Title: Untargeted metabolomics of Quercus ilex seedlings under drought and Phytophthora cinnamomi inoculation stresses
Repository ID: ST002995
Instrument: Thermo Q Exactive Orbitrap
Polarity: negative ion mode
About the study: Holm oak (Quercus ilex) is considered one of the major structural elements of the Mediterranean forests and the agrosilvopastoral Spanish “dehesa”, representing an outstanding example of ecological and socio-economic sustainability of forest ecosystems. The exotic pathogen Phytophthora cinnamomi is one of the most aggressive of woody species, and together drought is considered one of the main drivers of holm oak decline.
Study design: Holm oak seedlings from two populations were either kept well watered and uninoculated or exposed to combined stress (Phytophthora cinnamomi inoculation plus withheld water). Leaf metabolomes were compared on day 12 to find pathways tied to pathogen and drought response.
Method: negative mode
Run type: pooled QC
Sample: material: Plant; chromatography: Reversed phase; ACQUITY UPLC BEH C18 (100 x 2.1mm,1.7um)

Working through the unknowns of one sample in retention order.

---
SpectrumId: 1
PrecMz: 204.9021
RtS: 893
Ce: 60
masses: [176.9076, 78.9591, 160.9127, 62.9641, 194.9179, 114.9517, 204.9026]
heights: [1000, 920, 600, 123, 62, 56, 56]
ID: Reads as inorganic or metal-containing ion.

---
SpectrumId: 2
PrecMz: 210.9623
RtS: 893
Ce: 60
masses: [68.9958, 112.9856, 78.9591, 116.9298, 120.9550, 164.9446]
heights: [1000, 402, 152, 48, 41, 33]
annotation: ["CH2NaO2-", "C2H2NaO4- loss of H3PO4", "O3P-", null, null, null]
ID: Ion formula probably C2H5NaO8P-. Another ion of the same compound would help confirm this.

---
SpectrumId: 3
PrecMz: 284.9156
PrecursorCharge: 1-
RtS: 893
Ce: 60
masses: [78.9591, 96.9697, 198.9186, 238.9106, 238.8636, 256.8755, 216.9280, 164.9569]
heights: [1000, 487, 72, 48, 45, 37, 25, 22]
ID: Reads as inorganic or metal-containing ion.

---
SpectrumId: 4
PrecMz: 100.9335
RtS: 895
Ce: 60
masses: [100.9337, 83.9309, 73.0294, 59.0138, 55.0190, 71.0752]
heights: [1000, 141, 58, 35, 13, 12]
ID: Unassigned.

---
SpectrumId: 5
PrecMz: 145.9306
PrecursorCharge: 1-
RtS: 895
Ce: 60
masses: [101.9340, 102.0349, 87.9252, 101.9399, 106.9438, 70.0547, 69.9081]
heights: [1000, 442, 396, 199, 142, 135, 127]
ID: Reads as inorganic or metal-containing ion.

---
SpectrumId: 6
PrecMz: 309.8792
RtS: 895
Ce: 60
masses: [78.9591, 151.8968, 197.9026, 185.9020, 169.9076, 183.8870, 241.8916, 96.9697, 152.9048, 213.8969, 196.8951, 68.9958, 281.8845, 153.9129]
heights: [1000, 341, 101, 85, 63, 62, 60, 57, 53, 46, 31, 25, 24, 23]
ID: Reads as inorganic or metal-containing ion.

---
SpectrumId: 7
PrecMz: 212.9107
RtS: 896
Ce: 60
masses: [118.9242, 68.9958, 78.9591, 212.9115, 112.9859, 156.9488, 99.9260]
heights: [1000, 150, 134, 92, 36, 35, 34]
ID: Reads as inorganic or metal-containing ion.

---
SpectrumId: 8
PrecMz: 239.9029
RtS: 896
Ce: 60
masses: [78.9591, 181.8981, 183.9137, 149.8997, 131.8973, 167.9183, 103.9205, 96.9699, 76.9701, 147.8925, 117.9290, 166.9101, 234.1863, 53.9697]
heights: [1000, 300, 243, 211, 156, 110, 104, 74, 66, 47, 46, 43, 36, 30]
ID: Reads as inorganic or metal-containing ion.

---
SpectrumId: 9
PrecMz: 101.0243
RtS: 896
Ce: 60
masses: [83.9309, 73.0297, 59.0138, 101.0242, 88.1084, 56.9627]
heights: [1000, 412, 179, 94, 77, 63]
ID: The ion is C4H5O3-. The spectrum may be mixed.

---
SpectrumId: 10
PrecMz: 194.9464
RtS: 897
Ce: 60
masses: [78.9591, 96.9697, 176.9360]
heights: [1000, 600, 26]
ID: Reads as inorganic or metal-containing ion.

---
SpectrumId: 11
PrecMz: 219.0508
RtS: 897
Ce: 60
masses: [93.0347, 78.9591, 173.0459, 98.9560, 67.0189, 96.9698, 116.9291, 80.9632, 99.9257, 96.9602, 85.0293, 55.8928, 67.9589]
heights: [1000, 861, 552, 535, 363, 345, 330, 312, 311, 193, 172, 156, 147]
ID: The ion is C8H11O7-. Much of the strong signal is not assigned to this ion.

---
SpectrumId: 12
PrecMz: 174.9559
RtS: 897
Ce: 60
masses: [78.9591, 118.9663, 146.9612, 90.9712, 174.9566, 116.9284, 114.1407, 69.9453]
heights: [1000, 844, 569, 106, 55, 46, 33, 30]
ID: Reads as inorganic or metal-containing ion.

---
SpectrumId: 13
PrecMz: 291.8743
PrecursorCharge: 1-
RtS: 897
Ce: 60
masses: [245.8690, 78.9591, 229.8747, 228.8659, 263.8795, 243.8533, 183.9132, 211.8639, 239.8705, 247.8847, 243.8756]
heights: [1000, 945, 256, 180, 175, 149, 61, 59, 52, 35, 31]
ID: Reads as inorganic or metal-containing ion.

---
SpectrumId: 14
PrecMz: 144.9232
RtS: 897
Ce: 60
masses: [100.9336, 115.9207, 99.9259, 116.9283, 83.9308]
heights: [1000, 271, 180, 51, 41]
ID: Reads as inorganic or metal-containing ion.

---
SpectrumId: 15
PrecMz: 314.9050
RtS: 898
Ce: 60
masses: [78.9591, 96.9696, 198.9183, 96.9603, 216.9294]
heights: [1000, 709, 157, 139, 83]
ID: Reads as inorganic or metal-containing ion.

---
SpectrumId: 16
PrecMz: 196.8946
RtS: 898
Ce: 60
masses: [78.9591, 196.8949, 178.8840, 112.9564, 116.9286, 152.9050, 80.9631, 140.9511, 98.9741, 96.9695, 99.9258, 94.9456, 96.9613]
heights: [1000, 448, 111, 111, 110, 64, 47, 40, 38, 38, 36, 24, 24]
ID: Reads as inorganic or metal-containing ion.

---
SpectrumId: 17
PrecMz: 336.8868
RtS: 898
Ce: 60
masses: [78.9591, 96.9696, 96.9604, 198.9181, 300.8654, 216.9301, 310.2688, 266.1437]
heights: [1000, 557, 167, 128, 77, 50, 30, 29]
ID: Reads as inorganic or metal-containing ion.
